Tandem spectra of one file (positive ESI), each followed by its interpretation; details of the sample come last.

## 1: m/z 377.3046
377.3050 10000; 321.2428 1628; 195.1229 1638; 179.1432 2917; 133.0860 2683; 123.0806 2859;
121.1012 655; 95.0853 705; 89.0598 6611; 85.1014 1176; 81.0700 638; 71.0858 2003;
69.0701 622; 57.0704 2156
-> Ion formula probably C24H41O3+. Confidence 0.52. It comes off at 312 s.
Candidates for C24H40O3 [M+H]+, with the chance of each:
CCCCCc1oc(C=CCCCCCCCCCCC(=O)O)c(C)c1C (in silico): 0.20
other: 0.80

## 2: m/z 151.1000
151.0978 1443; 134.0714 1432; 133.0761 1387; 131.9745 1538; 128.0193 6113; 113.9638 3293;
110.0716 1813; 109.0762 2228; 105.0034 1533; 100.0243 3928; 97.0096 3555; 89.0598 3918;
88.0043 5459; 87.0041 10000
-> No annotation. It comes off at 324 s.

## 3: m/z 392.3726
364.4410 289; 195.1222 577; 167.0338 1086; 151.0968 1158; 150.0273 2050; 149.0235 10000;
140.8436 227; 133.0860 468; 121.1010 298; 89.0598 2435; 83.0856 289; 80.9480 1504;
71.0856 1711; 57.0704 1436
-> Likely formula C22H46O4 ([M+NH4]+, ion C22H50NO4+). It comes off at 325 s.

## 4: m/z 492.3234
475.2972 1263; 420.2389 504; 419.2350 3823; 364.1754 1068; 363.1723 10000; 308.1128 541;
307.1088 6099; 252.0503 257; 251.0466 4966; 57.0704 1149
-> [M+NH4]+ of C28H43O4P; best candidate, uncertain: bis(2,4-ditert-butylphenyl) hydrogen phosphate, CC(C)(C)c1ccc(OP(=O)(O)Oc2ccc(C(C)(C)C)cc2C(C)(C)C)c(C(C)(C)C)c1. Confidence 0.64. It comes off at 328 s.
Candidates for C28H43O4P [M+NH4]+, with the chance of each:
bis(2,4-ditert-butylphenyl) hydrogen phosphate, CC(C)(C)c1ccc(OP(=O)(O)Oc2ccc(C(C)(C)C)cc2C(C)(C)C)c(C(C)(C)C)c1: 0.64
bis(2,6-ditert-butylphenyl) hydrogen phosphate, CC(C)(C)c1cccc(C(C)(C)C)c1OP(=O)(O)Oc1c(C(C)(C)C)cccc1C(C)(C)C: 0.04
bis(3,5-ditert-butylphenyl) hydrogen phosphate, CC(C)(C)c1cc(OP(=O)(O)Oc2cc(C(C)(C)C)cc(C(C)(C)C)c2)cc(C(C)(C)C)c1: 0.03
other: 0.29

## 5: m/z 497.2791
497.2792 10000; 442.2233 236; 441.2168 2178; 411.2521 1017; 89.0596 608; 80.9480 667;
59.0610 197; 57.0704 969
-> Ion formula probably C24H41N4O5S+. This scan alone may not settle the call. Confidence 0.68. It comes off at 328 s.
Candidates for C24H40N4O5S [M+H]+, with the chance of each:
Cc1c(C)c(S(=O)(=O)NC(N)=NCCCC(N)C(=O)OC(C)(C)C)c(C)c2c1OC(C)(C)CC2: 0.36
other: 0.64

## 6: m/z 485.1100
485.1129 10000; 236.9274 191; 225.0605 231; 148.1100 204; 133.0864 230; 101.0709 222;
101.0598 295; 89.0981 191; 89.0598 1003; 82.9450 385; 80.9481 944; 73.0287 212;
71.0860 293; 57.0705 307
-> Ion formula probably C23H21F3N2NaO3S+. Another ion of the same compound would help confirm this. Confidence 0.69. It comes off at 310 s.

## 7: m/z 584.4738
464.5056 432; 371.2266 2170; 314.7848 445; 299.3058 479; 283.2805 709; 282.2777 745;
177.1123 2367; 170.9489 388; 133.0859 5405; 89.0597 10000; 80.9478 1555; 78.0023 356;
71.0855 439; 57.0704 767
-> [M+NH4]+ of C30H62O9; a weak lead is CCCCCCCCCCCCCCOCCOCCOCCOCCOCCOCCOCCOCCO or something close to it. Confidence 0.58. It comes off at 321 s.
Candidates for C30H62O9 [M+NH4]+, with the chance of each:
CCCCCCCCCCCCCCOCCOCCOCCOCCOCCOCCOCCOCCO: 0.58
other: 0.42

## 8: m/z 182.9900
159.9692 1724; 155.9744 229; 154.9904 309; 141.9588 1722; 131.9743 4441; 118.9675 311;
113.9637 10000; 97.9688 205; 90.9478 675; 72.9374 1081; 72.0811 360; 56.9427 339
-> Likely inorganic or metal-containing ion. Confidence 0.80. It comes off at 322 s.

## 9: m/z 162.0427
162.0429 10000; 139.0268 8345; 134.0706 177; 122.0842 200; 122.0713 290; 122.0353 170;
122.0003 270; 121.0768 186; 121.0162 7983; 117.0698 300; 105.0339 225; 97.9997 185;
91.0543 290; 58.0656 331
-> Likely calcium adduct ion: CaC2H10N4O2+. Confidence 0.67. It comes off at 320 s.

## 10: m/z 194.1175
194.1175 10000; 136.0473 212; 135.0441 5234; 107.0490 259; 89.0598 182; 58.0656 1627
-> Likely formula C11H16NO2 ([M]+, ion C11H16NO2+). Confidence 0.88. It comes off at 311 s.
Candidates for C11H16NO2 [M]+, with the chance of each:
(4-carboxyphenyl)methyl-trimethylazanium, C[N+](C)(C)Cc1ccc(C(=O)O)cc1: 0.57
(3-carboxyphenyl)methyl-trimethylazanium, C[N+](C)(C)Cc1cccc(C(=O)O)c1: 0.06
other: 0.37

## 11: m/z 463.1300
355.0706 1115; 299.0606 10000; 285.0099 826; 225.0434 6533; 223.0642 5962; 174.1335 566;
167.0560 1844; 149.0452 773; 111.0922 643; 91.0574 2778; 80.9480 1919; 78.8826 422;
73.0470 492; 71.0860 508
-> Ion formula probably C23H22F3N2O3S+. Confidence 0.90. It comes off at 311 s.

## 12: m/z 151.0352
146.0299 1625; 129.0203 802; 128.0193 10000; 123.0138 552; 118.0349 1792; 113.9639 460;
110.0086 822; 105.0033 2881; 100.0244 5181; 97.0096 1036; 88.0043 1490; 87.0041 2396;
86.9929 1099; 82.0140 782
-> Likely magnesium adduct ion: MgC5H7N2O2+. Confidence 0.81. It comes off at 317 s.

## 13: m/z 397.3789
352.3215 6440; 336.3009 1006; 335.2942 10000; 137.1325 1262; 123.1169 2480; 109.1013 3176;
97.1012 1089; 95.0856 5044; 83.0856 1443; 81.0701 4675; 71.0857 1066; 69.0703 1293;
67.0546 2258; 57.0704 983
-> Ion formula probably C24H49N2O2+. Another ion of the same compound would help confirm this. Confidence 0.55. It comes off at 309 s.

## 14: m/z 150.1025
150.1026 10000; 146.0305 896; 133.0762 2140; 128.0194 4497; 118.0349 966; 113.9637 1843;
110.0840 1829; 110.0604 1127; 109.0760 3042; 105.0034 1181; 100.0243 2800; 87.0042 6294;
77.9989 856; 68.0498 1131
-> The ion is C8H12N3+. This scan alone may not settle the call. It comes off at 331 s.

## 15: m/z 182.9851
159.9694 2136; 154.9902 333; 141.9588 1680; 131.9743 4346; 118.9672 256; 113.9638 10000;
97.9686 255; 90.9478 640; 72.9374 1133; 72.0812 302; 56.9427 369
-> Likely inorganic or metal-containing ion. Confidence 0.80. It comes off at 311 s.

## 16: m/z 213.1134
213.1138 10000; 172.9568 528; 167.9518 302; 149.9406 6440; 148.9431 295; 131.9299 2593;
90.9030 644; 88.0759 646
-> Likely inorganic or metal-containing ion. Confidence 0.80. It comes off at 318 s.

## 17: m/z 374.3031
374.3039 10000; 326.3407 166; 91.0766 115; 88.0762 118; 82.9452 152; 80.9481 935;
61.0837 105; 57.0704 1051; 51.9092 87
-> By mass alone: 88.0762 C4H10NO+, 57.0704 C4H9+. It comes off at 319 s.

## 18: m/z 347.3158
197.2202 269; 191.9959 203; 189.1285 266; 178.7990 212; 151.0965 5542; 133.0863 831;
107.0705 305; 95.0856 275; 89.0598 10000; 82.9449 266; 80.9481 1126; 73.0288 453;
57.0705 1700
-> [M+H]+ of C20H42O4; probably 2-[2-(2-tetradecoxyethoxy)ethoxy]ethanol, CCCCCCCCCCCCCCOCCOCCOCCO or a near isomer. Confidence 0.73. It comes off at 325 s.
Candidates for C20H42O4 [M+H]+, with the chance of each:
2-[2-(2-tetradecoxyethoxy)ethoxy]ethanol, CCCCCCCCCCCCCCOCCOCCOCCO: 0.73
other: 0.27

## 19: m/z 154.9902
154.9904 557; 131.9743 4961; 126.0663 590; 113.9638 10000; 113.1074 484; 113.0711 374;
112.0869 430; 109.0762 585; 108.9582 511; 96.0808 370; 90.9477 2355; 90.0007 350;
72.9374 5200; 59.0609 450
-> Likely inorganic or metal-containing ion. Confidence 0.80. It comes off at 315 s.

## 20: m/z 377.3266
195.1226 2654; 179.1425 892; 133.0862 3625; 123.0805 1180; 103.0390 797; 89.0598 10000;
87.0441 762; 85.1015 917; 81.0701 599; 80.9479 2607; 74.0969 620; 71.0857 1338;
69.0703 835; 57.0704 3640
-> [M+H]+ of C21H44O5; a weak lead is 2-[2-[2-(2-tridecoxyethoxy)ethoxy]ethoxy]ethanol, CCCCCCCCCCCCCOCCOCCOCCOCCO or something close to it. Confidence 0.55. It comes off at 314 s.
Candidates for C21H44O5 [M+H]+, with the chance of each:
2-[2-[2-(2-tridecoxyethoxy)ethoxy]ethoxy]ethanol, CCCCCCCCCCCCCOCCOCCOCCOCCO: 0.55
other: 0.45

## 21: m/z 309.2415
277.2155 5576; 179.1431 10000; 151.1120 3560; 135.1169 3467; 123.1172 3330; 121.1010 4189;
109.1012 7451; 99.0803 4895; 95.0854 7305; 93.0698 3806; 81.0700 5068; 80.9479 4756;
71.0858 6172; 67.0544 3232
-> Tentatively the lipid FA 18:3;O methyl ester (C19H32O3, [M+H]+). Confidence 0.63. It comes off at 309 s.

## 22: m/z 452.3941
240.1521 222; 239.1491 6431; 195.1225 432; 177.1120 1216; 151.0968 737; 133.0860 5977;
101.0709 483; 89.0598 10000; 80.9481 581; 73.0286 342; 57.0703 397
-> [M+NH4]+ of C24H50O6; probably CCCCCCCCCCCCCCOCCOCCOCCOCCOCCO or a near isomer. Confidence 0.74. It comes off at 323 s.
Candidates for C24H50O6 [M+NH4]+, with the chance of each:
CCCCCCCCCCCCCCOCCOCCOCCOCCOCCO: 0.74
other: 0.26

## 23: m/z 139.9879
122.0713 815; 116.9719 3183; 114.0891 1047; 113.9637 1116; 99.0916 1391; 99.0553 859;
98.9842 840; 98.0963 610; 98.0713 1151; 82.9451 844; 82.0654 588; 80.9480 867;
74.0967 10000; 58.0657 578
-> Likely inorganic or metal-containing ion. This scan alone may not settle the call. Confidence 0.78. It comes off at 319 s.

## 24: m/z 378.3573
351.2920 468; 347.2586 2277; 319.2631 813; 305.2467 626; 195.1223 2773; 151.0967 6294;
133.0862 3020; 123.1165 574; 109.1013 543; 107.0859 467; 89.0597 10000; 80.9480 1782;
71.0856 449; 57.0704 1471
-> Ion formula probably C21H48NO4+. Confidence 0.62. It comes off at 309 s.
Candidates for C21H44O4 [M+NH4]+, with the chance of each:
2-[2-(2-pentadecoxyethoxy)ethoxy]ethanol, CCCCCCCCCCCCCCCOCCOCCOCCO: 0.47
other: 0.53

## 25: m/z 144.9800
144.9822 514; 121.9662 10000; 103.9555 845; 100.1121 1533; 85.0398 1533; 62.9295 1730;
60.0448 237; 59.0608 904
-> Likely inorganic or metal-containing ion. This scan alone may not settle the call. Confidence 0.76. It comes off at 324 s.

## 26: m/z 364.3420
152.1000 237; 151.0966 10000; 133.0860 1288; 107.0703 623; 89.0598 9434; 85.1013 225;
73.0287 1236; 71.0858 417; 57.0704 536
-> [M+NH4]+ of C20H42O4; a weak lead is 2-[2-(2-tetradecoxyethoxy)ethoxy]ethanol, CCCCCCCCCCCCCCOCCOCCOCCO or something close to it. Confidence 0.59. It comes off at 323 s.
Candidates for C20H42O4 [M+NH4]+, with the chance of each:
2-[2-(2-tetradecoxyethoxy)ethoxy]ethanol, CCCCCCCCCCCCCCOCCOCCOCCO: 0.59
other: 0.41

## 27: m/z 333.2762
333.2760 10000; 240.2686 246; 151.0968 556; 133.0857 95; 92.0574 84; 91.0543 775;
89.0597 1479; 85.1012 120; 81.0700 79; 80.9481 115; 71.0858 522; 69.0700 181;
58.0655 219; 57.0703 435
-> Likely formula C20H38O2 ([M+Na]+, ion C20H38NaO2+). Another ion of the same compound would help confirm this. Confidence 0.78. It comes off at 312 s.

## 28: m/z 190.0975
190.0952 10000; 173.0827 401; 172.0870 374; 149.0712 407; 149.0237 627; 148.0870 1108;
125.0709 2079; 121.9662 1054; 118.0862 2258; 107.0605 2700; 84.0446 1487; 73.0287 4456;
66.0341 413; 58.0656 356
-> Losses from the precursor: C2H2O to 148.0870. By mass alone: 107.0605 C6H7N2+, 84.0446 C4H6NO+, 66.0341 C4H4N+, 58.0656 C3H8N+. Commonly read as 84.0446 (glutamate or glutamine fragment), though other structures fit. It comes off at 319 s.

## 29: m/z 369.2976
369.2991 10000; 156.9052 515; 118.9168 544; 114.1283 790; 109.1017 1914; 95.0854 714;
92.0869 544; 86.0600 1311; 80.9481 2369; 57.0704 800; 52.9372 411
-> Ion formula probably C22H41O4+. This scan alone may not settle the call. It comes off at 330 s.

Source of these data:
Source given for the study: environmental samples
MS platform: Q Exactive
Study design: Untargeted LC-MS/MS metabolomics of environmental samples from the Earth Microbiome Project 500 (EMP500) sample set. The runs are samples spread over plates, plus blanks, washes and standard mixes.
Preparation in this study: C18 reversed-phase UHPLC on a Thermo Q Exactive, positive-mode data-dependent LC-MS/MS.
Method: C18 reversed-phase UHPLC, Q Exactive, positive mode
Project: EMP 500 Metabolomics
Repository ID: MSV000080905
